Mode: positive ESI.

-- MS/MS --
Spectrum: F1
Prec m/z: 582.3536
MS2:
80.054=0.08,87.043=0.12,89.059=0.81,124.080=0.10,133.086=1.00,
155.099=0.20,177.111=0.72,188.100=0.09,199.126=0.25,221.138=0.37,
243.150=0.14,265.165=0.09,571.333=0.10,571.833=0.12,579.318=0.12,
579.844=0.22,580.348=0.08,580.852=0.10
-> Low-mass fragments fit 133.086 C6H13O3+, 89.059 C4H9O2+, 87.043 C4H7O2+. Retention 220 s.

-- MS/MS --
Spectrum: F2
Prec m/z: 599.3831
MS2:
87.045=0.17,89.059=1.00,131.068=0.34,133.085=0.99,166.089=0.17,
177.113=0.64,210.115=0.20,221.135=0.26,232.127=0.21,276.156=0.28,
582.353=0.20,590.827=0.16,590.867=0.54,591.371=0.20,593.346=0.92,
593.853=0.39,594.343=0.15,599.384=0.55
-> Neutral losses: NH3 to 582.353. Low-mass fragments fit 89.059 C4H9O2+, 87.045 C4H7O2+. Retention 221 s.

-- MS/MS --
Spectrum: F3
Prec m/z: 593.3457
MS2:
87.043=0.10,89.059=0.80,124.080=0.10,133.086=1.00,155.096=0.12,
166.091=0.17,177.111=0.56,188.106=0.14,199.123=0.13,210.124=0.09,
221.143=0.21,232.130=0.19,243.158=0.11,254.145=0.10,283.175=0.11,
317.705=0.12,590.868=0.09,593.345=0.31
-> Low-mass fragments fit 133.086 C6H13O3+, 89.059 C4H9O2+, 87.043 C4H7O2+. Retention 221 s.

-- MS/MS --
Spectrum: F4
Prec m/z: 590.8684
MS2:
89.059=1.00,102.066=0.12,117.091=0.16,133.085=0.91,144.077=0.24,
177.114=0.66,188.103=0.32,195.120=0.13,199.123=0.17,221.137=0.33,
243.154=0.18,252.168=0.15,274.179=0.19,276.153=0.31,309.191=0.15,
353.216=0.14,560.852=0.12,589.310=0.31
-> Low-mass fragments fit 117.091 C6H13O2+, 89.059 C4H9O2+. Retention 221 s.

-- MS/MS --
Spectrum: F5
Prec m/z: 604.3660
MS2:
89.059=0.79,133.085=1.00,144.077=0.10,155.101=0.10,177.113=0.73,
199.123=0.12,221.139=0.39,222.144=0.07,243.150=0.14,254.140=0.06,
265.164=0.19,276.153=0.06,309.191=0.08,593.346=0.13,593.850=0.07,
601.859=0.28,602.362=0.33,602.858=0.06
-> Ion formula C30H54NO11+; adduct and structure open. This scan alone may not settle the call. Confidence 0.93. Retention 222 s.
Fragment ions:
- 89.059 C4H9O2+
- 133.085 C6H13O3+
- 177.113 C11H15NO+•
- 221.139 C13H19NO2+•
- 265.164 C12H25O6+

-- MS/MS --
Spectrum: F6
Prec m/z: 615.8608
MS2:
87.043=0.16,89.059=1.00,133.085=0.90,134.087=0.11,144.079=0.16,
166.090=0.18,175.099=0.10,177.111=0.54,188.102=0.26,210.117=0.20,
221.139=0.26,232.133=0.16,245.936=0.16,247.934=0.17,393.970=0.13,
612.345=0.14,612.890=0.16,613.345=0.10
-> Low-mass fragments fit 89.059 C4H9O2+, 87.043 C4H7O2+. Retention 222 s.

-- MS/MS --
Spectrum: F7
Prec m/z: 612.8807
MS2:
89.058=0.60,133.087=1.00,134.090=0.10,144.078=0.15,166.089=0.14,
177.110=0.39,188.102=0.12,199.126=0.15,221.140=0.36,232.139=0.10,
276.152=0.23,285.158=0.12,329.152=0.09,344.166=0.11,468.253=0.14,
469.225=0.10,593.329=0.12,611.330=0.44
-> Low-mass fragments fit 89.058 C4H9O2+. Retention 223 s.

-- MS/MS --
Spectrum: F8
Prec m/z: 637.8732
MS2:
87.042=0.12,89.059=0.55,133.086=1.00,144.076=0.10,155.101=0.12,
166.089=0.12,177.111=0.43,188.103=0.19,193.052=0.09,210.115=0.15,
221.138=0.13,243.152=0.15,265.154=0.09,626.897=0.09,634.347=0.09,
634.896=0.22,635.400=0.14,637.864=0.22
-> Low-mass fragments fit 133.086 C6H13O3+, 89.059 C4H9O2+. Retention 224 s.

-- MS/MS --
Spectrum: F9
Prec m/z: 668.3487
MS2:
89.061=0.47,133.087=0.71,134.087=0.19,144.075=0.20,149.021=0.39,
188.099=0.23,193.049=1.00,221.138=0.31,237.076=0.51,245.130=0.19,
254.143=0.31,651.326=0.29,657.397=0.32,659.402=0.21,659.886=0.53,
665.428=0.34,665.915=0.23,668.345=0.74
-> Ion formula C30H54NO15+; adduct and structure open. This scan alone may not settle the call. Retention 225 s.

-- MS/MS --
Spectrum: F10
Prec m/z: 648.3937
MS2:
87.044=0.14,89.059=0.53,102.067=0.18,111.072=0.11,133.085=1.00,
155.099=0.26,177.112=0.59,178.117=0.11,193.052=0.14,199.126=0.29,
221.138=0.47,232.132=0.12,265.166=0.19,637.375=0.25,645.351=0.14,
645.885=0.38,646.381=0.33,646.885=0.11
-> Ion formula probably C32H58NO12+. This scan alone may not settle the call. Confidence 0.80. Retention 226 s.
Fragment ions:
- 87.044 C4H7O2+
- 89.059 C4H9O2+
- 133.085 C6H13O3+
- 177.112 C8H17O4+
- 193.052 C13H7NO+•
- 221.138 C10H21O5+
- 232.132 C14H18NO2+
- 265.166 C15H23NO3+•

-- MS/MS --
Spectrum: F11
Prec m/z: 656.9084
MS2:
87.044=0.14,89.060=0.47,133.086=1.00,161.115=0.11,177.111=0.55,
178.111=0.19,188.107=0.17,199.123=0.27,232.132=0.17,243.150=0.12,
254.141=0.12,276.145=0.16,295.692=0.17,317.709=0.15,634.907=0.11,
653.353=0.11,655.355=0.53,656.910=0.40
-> Low-mass fragments fit 133.086 C6H13O3+, 89.060 C4H9O2+, 87.044 C4H7O2+. Retention 226 s.

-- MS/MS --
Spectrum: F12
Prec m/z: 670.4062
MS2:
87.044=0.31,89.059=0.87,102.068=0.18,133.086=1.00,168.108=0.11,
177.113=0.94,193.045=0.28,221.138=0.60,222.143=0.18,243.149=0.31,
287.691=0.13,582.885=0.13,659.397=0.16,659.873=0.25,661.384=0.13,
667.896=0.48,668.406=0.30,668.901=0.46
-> Low-mass fragments fit 133.086 C6H13O3+, 89.059 C4H9O2+, 87.044 C4H7O2+. Retention 227 s.

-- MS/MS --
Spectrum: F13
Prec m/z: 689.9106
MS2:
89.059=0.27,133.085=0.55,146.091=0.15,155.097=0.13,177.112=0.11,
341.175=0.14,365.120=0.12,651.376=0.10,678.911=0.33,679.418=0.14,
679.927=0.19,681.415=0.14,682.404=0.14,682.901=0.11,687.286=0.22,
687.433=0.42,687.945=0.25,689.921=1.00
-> Low-mass fragments fit 146.091 C5H12N3O2+, 89.059 C4H9O2+. Retention 227 s.

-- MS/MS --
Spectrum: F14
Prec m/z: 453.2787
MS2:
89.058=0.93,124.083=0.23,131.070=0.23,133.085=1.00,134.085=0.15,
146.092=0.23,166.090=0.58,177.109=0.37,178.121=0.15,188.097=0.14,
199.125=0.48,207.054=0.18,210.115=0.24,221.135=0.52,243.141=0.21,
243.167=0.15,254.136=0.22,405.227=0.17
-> Low-mass fragments fit 131.070 C6H11O3+, 89.058 C4H9O2+. Retention 228 s.

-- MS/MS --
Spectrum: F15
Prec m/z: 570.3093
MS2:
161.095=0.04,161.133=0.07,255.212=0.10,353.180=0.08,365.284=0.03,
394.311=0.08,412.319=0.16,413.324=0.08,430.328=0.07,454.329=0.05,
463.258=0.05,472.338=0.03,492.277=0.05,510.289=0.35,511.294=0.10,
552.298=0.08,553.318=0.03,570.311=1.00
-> C29H48NO8S+; most likely C29H47NO8S as [M+H]+. No structure assigned. Class: Steroids and steroid derivatives. Confidence 0.88. Retention 230 s.
Fragment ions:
- 161.095 C11H13O+
- 255.212 C16H31S+
- 353.180 C18H27NO6+•
- 412.319 C27H42NO2+
- 413.324 C24H45O5+
- 430.328 C27H44NO3+
- 454.329 C26H46O6+•
- 472.338 C29H46NO4+ (loss of H2O4S)
- 492.277 C27H42NO5S+ (loss of C2H6O3)
- 510.289 C27H44NO6S+ (loss of C2H4O2)
- 552.298 C29H46NO7S+ (loss of H2O)
- 570.311 C29H48NO8S+ precursor

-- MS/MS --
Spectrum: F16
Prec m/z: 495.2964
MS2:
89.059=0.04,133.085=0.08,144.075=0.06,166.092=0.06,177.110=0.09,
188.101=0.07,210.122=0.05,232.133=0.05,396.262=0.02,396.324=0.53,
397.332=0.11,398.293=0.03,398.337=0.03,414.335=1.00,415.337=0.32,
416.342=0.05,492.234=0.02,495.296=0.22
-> Ion formula probably C28H39N4O4+. The call may need more than this one scan. Much of the strong signal is not assigned to this ion. Retention 230 s.

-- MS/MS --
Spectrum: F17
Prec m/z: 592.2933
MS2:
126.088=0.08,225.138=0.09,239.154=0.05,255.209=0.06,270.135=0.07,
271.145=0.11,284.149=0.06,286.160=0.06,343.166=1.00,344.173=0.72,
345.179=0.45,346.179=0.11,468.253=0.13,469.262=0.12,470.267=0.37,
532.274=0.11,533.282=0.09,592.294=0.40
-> Ion formula probably C29H47NNaO8S+. This scan alone may not settle the call. Confidence 0.75. Retention 230 s.
Fragment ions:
- 126.088 C5H13NNaO+
- 255.209 C19H27+
- 270.135 C10H24NO5S+
- 284.149 C14H22NO5+
- 344.173 C13H30NO7S+
- 470.267 C26H41NNaO3S+
- 592.294 C29H47NNaO8S+ precursor

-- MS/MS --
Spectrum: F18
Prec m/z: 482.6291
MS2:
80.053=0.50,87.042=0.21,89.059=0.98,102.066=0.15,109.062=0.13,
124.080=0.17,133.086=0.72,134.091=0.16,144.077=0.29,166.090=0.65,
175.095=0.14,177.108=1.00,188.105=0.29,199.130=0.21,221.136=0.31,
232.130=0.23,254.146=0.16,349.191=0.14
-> Low-mass fragments fit 133.086 C6H13O3+, 89.059 C4H9O2+. Retention 230 s.

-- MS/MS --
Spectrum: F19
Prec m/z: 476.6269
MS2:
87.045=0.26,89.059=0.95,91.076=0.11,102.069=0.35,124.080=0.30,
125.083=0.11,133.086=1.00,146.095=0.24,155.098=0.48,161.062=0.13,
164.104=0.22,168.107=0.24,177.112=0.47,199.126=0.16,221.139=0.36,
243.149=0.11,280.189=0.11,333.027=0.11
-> Low-mass fragments fit 146.095 C10H12N+, 89.059 C4H9O2+. Retention 231 s.

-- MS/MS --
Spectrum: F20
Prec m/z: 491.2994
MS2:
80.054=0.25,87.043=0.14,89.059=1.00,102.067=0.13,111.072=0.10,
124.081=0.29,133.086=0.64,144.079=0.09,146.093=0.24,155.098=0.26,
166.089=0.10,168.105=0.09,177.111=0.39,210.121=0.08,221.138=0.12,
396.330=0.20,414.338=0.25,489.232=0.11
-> Ion formula probably C28H43O7+. This ion alone may not settle the call. Confidence 0.60. Retention 232 s.
Fragment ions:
- 87.043 C4H7O2+

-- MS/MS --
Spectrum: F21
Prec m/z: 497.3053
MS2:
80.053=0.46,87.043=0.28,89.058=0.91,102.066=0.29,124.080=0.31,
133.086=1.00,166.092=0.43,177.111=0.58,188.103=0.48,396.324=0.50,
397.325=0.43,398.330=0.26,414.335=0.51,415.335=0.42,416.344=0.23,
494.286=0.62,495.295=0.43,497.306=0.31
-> Low-mass fragments fit 133.086 C6H13O3+, 87.043 C4H7O2+. Retention 232 s.

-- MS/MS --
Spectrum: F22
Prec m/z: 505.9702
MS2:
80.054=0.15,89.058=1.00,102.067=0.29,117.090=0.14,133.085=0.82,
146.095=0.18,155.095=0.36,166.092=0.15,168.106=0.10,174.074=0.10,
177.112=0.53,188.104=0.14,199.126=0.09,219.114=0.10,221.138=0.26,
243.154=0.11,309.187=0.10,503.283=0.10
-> Low-mass fragments fit 146.095 C10H12N+, 89.058 C4H9O2+. Retention 233 s.

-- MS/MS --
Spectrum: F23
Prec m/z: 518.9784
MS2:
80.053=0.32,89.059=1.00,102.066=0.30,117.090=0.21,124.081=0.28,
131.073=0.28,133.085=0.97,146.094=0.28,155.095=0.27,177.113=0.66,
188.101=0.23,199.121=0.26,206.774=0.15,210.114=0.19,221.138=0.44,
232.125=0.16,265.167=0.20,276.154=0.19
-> Low-mass fragments fit 89.059 C4H9O2+. Retention 234 s.

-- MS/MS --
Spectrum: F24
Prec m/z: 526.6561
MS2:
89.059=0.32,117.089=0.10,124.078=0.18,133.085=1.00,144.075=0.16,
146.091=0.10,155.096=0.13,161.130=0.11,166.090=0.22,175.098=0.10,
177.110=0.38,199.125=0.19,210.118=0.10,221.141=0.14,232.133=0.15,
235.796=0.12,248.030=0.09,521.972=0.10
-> Low-mass fragments fit 146.091 C5H12N3O2+, 144.075 C5H10N3O2+, 89.059 C4H9O2+. Retention 235 s.

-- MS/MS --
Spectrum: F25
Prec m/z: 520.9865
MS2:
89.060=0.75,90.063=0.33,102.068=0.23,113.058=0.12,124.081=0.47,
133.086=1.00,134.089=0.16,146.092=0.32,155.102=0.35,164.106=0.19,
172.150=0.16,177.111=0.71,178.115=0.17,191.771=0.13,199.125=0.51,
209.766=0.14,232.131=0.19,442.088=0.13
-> Low-mass fragments fit 133.086 C6H13O3+, 89.060 C4H9O2+. Retention 235 s.

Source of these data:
Species: Homo sapiens
Mass spectrometer: maXis impact HD
Sample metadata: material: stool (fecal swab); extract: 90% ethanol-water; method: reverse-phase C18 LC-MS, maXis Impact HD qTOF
Dataset: American Gut Phase 1 - Metabolomics
Repository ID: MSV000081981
